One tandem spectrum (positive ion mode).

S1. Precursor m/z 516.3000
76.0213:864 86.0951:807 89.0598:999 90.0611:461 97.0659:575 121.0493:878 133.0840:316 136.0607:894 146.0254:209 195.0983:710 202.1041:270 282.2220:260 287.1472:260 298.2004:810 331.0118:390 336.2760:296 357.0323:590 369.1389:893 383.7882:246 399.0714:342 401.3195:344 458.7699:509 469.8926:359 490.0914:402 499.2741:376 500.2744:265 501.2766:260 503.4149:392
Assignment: Ion formula probably C22H46NO12+. The call may need more than this one scan. Much of the strong signal is not assigned to this ion. tR 657 s.

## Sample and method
Source: Homo sapiens
MS platform: 6540 Q-TOF LC/MS
This injection: time: 16 h; treatment: IL-12/IL-18 plus anti-CD3/CD28; material: MAIT cells (CD161+ TCR Va7.2+), intracellular extract
Project: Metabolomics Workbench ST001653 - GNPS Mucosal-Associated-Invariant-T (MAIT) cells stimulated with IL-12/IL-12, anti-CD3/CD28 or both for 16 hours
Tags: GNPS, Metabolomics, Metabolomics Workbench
